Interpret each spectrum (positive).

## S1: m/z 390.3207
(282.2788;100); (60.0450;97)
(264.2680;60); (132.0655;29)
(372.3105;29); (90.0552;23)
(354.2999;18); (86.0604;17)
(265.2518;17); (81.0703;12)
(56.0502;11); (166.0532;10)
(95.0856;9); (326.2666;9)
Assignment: A weak lead: Cer 21:0;O4, C21H43NO5, [M+H]+. Observed at 5.4 min.
Fragment ions: 56.0502 = C3H6N+; 60.0450 = C2H6NO+; 81.0703 = C6H9+; 86.0604 = C4H8NO+; 90.0552 = C3H8NO2+; 95.0856 = C7H11+; 132.0655 = C5H10NO3+; 264.2680 = C18H34N+ (loss of C3H10O5); 265.2518 = C18H33O+ (loss of C3H11NO4); 282.2788 = C18H36NO+ (loss of C3H8O4); 354.2999 = C21H40NO3+ (loss of 2 H2O); 372.3105 = C21H42NO4+ (loss of H2O)

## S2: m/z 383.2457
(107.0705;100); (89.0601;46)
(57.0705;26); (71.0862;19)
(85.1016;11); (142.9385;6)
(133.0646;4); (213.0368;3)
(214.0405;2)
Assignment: Tentatively 2-(2-tetradecoxyethoxy)ethyl hydrogen sulfate, CCCCCCCCCCCCCCOCCOCCOS(=O)(=O)O or a related isomer (C18H38O6S, [M+H]+). Observed at 5.0 min.
Fragment ions: 57.0705 = C4H9+; 71.0862 = C5H11+; 85.1016 = C6H13+; 89.0601 = C4H9O2+; 107.0705 = C4H11O3+
Structure candidates for C18H38O6S [M+H]+, most likely first: 2-(2-tetradecoxyethoxy)ethyl hydrogen sulfate, CCCCCCCCCCCCCCOCCOCCOS(=O)(=O)O, p=0.65; none of these, p=0.35

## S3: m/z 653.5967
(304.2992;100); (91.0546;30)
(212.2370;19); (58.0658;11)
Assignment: Tentative formulas, best first: C43H77N2O2+, score 0.75. Top candidate: [M+H]+ of C43H76N2O2. Assuming C43H77N2O2+: fragments: 304.2992 C21H38N+, 212.2370 C14H30N+, 91.0546 C7H7+, 58.0658 C3H8N+. Observed at 4.6 min.

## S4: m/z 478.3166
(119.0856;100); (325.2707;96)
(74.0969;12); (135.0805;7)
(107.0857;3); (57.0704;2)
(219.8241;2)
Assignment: By mass alone: 135.0805 C9H11O+, 119.0856 C9H11+, 74.0969 C4H12N+. Observed at 5.6 min.

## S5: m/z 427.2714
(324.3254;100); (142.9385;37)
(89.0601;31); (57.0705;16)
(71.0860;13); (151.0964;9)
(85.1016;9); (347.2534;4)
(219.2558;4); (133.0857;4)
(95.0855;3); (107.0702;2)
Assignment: Best ion formula, uncertain: C20H43O7S+. Observed at 5.6 min.

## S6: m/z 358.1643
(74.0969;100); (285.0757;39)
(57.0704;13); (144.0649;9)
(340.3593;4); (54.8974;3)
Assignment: Best ion formula, uncertain: C20H24NO5+. Observed at 4.5 min.
Fragment ions: 57.0704 = C4H9+; 74.0969 = C4H12N+; 144.0649 = C6H10NO3+; 285.0757 = C16H13O5+ (loss of C4H11N)

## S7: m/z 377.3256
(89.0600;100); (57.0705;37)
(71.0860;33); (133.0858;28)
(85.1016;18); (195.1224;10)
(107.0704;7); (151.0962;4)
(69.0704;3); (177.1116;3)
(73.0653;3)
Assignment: Tentatively 2-[2-[2-(2-tridecoxyethoxy)ethoxy]ethoxy]ethanol, CCCCCCCCCCCCCOCCOCCOCCOCCO or a related isomer (C21H44O5, [M+H]+). Observed at 5.9 min.
Fragment ions: 57.0705 = C4H9+; 71.0860 = C5H11+; 85.1016 = C6H13+; 107.0704 = C4H11O3+; 151.0962 = C6H15O4+; 195.1224 = C8H19O5+ (loss of C13H26)
Structure candidates for C21H44O5 [M+H]+, most likely first: 2-[2-[2-(2-tridecoxyethoxy)ethoxy]ethoxy]ethanol, CCCCCCCCCCCCCOCCOCCOCCOCCO, p=0.58; none of these, p=0.42

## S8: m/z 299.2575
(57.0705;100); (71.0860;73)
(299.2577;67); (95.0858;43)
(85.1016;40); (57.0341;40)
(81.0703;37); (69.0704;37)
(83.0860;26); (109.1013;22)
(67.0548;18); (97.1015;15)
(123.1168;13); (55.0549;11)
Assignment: Probably MG 15:0, C18H36O4, as [M+H-H2O]+. Observed at 5.7 min.
Fragment ions: 55.0549 = C4H7+; 57.0341 = C3H5O+; 57.0705 = C4H9+; 67.0548 = C5H7+; 69.0704 = C5H9+; 71.0860 = C5H11+; 81.0703 = C6H9+; 83.0860 = C6H11+; 85.1016 = C6H13+; 95.0858 = C7H11+; 97.1015 = C7H13+; 109.1013 = C8H13+ (loss of C10H22O3); 123.1168 = C9H15+ (loss of C9H20O3); 299.2577 = C18H35O3+ (precursor)

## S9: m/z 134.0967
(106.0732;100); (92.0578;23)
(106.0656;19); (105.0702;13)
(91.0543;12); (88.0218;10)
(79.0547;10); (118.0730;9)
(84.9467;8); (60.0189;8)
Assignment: Neutral losses: C2H4 to 106.0656. By mass alone: 106.0656 C7H8N+, 105.0702 C8H9+, 91.0543 C7H7+, 79.0547 C6H7+. Observed at 4.5 min.

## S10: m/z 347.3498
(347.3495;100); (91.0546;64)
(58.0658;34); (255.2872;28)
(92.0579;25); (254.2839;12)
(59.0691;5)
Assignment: [M]+ of C24H44N; probably benzyl-dimethyl-pentadecylazanium, CCCCCCCCCCCCCCC[N+](C)(C)Cc1ccccc1 or a near isomer. Class: Benzene and substituted derivatives. The selected precursor is its M+1 isotope peak. Observed at 5.4 min.

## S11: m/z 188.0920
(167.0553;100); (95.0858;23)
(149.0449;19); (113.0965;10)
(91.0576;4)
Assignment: Likely siloxane background ion. Observed at 4.5 min.

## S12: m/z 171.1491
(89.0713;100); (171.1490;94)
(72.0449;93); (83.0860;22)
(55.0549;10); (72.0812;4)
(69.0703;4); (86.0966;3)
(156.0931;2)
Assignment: Likely formula C9H18N2O ([M+H]+, ion C9H19N2O+). Observed at 4.8 min.
Fragment ions: 55.0549 = C4H7+ (loss of C5H12N2O); 72.0449 = C3H6NO+ (loss of C6H13N); 72.0812 = C4H10N+ (loss of C5H9NO); 83.0860 = C6H11+ (loss of C3H8N2O); 89.0713 = C3H9N2O+ (loss of C6H10); 171.1490 = C9H19N2O+ (precursor)
Structure candidates for C9H18N2O [M+H]+, most likely first: 3-Cyclohexyl-1,1-dimethylurea, CN(C)C(=O)NC1CCCCC1, p=0.28; none of these, p=0.72

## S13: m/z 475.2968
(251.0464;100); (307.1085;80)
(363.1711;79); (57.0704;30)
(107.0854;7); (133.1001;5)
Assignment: [M+H]+ of C28H43O4P; best candidate, uncertain: bis(2,4-ditert-butylphenyl) hydrogen phosphate, CC(C)(C)c1ccc(OP(=O)(O)Oc2ccc(C(C)(C)C)cc2C(C)(C)C)c(C(C)(C)C)c1. Observed at 5.5 min.

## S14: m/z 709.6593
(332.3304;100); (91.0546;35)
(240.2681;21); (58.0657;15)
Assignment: Tentative formulas, best first: C47H85N2O2+, score 0.70. Assuming C47H85N2O2+: main product ions: 332.3304 C23H42N+, 240.2681 C16H34N+, 91.0546 C7H7+, 58.0657 C3H8N+. Observed at 5.1 min.

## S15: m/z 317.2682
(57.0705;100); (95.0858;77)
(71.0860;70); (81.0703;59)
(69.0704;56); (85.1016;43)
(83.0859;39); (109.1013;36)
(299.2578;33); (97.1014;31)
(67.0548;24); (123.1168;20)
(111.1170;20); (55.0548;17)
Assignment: A weak lead: MG 15:0, C18H36O4, [M+H]+. Observed at 5.8 min.
Fragment ions: 55.0548 = C4H7+; 57.0705 = C4H9+; 67.0548 = C5H7+; 69.0704 = C5H9+; 71.0860 = C5H11+; 81.0703 = C6H9+; 83.0859 = C6H11+; 85.1016 = C6H13+; 95.0858 = C7H11+; 97.1014 = C7H13+; 109.1013 = C8H13+; 111.1170 = C8H15+; 123.1168 = C9H15+ (loss of C9H22O4); 299.2578 = C18H35O3+ (loss of H2O)

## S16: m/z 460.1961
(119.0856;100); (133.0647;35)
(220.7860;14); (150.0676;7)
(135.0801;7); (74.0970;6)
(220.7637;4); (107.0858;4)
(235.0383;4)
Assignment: Tentative formulas, best first: C24H30NO8+, score 0.89. Assuming C24H30NO8+: assigned ions: 135.0801 C9H11O+, 133.0647 C9H9O+, 119.0856 C9H11+, 107.0858 C8H11+. Observed at 5.6 min.

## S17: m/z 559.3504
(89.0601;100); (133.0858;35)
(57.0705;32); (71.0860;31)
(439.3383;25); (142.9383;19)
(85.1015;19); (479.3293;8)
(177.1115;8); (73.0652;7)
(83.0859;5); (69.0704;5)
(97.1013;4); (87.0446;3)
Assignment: By mass alone: 133.0858 C6H13O3+, 89.0601 C4H9O2+, 85.1015 C6H13+, 83.0859 C6H11+, 73.0652 C4H9O+, 71.0860 C5H11+. Observed at 6.0 min.

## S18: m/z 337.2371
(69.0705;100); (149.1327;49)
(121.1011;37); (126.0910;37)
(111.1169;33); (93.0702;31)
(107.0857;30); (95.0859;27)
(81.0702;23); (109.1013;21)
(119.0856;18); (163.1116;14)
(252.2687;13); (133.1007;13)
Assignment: Likely formula C20H32O4 ([M+H]+, ion C20H33O4+). Observed at 4.5 min.
Fragment ions: 69.0705 = C5H9+; 81.0702 = C6H9+; 93.0702 = C7H9+; 95.0859 = C7H11+; 107.0857 = C8H11+; 109.1013 = C8H13+; 111.1169 = C8H15+; 119.0856 = C9H11+; 121.1011 = C9H13+; 133.1007 = C10H13+; 149.1327 = C11H17+ (loss of C9H16O4); 163.1116 = C11H15O+ (loss of C9H18O3)

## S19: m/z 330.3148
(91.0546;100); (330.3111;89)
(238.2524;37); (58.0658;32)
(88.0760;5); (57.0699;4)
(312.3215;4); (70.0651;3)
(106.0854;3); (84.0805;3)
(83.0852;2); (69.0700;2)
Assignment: By mass alone: 91.0546 C7H7+, 88.0760 C4H10NO+. Observed at 5.0 min.

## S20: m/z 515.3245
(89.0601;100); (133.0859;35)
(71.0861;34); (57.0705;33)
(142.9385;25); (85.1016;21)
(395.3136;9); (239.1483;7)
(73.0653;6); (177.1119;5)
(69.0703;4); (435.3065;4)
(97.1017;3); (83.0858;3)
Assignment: Best ion formula, uncertain: C24H51O9S+. Observed at 5.9 min.
Fragment ions: 57.0705 = C4H9+; 69.0703 = C5H9+; 71.0861 = C5H11+; 73.0653 = C4H9O+; 85.1016 = C6H13+; 89.0601 = C4H9O2+; 133.0859 = C6H13O3+; 177.1119 = C8H17O4+; 239.1483 = C10H23O6+
Structure candidates for C24H50O9S [M+H]+, most likely first: CCCCCCCCCCCCCCOCCOCCOCCOCCOCCOS(=O)(=O)O, p=0.29; none of these, p=0.71

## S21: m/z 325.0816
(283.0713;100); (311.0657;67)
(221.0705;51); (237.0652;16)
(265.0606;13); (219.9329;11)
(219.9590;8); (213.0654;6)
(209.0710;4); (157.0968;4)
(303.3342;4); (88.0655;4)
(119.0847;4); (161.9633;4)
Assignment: Tentative formulas, best first: C17H13N2O5+, score 0.85. Top candidate: [M+H]+ of C17H12N2O5. Assuming C17H13N2O5+: assigned ions: 311.0657 C16H11N2O5+, 283.0713 C15H11N2O4+, 265.0606 C15H9N2O3+, 237.0652 C14H9N2O2+, 221.0705 C14H9N2O+, 213.0654 C12H9N2O2+, 209.0710 C13H9N2O+. Neutral losses: C2H2O to 283.0713, C2H4O2 to 265.0606. Observed at 4.4 min.

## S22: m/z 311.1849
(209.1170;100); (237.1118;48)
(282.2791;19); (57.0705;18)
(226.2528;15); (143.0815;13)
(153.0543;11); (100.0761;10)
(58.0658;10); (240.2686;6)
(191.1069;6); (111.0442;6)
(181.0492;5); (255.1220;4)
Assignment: Likely formula C17H26O5 ([M+H]+, ion C17H27O5+). This scan alone may not settle the call. Observed at 4.5 min.
Fragment ions: 57.0705 = C4H9+; 111.0442 = C6H7O2+; 153.0543 = C8H9O3+ (loss of C9H18O2); 181.0492 = C9H9O4+ (loss of C8H18O); 191.1069 = C12H15O2+ (loss of C5H12O3); 209.1170 = C12H17O3+ (loss of C5H10O2); 237.1118 = C13H17O4+ (loss of C4H10O); 255.1220 = C13H19O5+ (loss of C4H8)

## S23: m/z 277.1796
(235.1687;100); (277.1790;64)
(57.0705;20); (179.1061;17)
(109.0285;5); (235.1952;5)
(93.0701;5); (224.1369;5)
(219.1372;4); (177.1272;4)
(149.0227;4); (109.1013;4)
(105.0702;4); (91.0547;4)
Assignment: Likely formula C17H24O3 ([M+H]+, ion C17H25O3+). Observed at 4.4 min.
Fragment ions: 57.0705 = C4H9+; 93.0701 = C7H9+ (loss of C10H16O3); 109.0285 = C6H5O2+ (loss of C11H20O); 177.1272 = C12H17O+ (loss of C5H8O2); 179.1061 = C11H15O2+ (loss of C6H10O); 219.1372 = C14H19O2+ (loss of C3H6O); 235.1687 = C15H23O2+ (loss of C2H2O); 277.1790 = C17H25O3+ (precursor)
Structure candidates for C17H24O3 [M+H]+, most likely first: (2,6-ditert-butyl-4-formylphenyl) acetate, CC(=O)Oc1c(C(C)(C)C)cc(C=O)cc1C(C)(C)C, p=0.20; (2,4-ditert-butyl-6-formylphenyl) acetate, CC(=O)Oc1c(C=O)cc(C(C)(C)C)cc1C(C)(C)C, p=0.05; (3,6-ditert-butyl-2-formylphenyl) acetate, CC(=O)Oc1c(C(C)(C)C)ccc(C(C)(C)C)c1C=O, p=0.03; CC(=O)OC=C1C=C(C(C)(C)C)C(=O)C(C(C)(C)C)=C1, p=0.03; none of these, p=0.69

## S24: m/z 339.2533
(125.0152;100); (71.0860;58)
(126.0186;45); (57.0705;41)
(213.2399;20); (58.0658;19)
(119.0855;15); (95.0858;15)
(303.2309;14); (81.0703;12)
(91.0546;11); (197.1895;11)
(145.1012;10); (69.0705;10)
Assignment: By mass alone: 119.0855 C9H11+, 95.0858 C7H11+, 91.0546 C7H7+, 81.0703 C6H9+, 71.0860 C5H11+. Observed at 4.9 min.

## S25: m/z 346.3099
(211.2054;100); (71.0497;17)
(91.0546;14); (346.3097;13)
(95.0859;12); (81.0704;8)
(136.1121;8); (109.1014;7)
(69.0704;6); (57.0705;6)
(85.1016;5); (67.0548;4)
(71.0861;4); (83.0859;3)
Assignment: Likely formula C23H40NO ([M]+, ion C23H40NO+). Observed at 4.5 min.
Fragment ions: 57.0705 = C4H9+; 67.0548 = C5H7+; 69.0704 = C5H9+; 71.0497 = C4H7O+; 71.0861 = C5H11+; 81.0704 = C6H9+; 85.1016 = C6H13+; 91.0546 = C7H7+; 95.0859 = C7H11+; 109.1014 = C8H13+; 136.1121 = C9H14N+; 211.2054 = C14H27O+ (loss of C9H13N); 346.3097 = C23H40NO+ (precursor)
Structure candidates for C23H40NO [M]+, most likely first: CCCCCCCCCC(=O)CCCC[N+](C)(C)Cc1ccccc1 (in silico), p=0.19; none of these, p=0.81

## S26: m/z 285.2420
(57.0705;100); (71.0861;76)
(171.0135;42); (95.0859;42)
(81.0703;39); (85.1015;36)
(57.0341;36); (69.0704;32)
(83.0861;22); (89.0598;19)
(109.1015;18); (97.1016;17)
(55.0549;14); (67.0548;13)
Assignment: By mass alone: 109.1015 C8H13+, 97.1016 C7H13+, 95.0859 C7H11+, 89.0598 C4H9O2+, 85.1015 C6H13+, 81.0703 C6H9+. Observed at 5.6 min.

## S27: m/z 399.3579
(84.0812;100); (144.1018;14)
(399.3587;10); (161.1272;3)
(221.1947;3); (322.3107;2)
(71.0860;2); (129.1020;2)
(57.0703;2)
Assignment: Tentatively methyl (2S)-6-amino-2-(hexadecanoylamino)hexanoate, CCCCCCCCCCCCCCCC(=O)NC(CCCCN)C(=O)OC or a related isomer (C23H46N2O3, [M+H]+). Observed at 5.0 min.
Fragment ions: 84.0812 = C5H10N+; 144.1018 = C7H14NO2+; 399.3587 = C23H47N2O3+ (precursor)
Structure candidates for C23H46N2O3 [M+H]+, most likely first: methyl (2S)-6-amino-2-(hexadecanoylamino)hexanoate, CCCCCCCCCCCCCCCC(=O)NC(CCCCN)C(=O)OC, p=0.66; none of these, p=0.34

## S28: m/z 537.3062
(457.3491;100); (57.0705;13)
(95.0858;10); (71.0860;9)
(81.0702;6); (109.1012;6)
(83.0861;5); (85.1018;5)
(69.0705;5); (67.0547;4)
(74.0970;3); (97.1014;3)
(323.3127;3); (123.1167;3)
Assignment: Best ion formula, uncertain: C24H50NaO9S+. Another ion of the same compound would help confirm this. Observed at 5.9 min.
Fragment ions: 57.0705 = C4H9+; 69.0705 = C5H9+; 71.0860 = C5H11+; 81.0702 = C6H9+; 83.0861 = C6H11+; 85.1018 = C6H13+; 95.0858 = C7H11+; 109.1012 = C8H13+; 457.3491 = C24H50NaO6+ (loss of SO3)

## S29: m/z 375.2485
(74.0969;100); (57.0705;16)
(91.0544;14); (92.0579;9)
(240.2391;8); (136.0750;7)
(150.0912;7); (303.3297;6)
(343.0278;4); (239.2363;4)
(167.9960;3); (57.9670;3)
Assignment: Tentative formulas, best first: C18H35N2O6+, score 0.29. By mass alone: 150.0912 C9H12NO+, 91.0544 C7H7+, 74.0969 C4H12N+. Observed at 4.9 min.

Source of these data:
Species: Streptomyces sp.
Acquired on: Q Exactive HF
Dataset: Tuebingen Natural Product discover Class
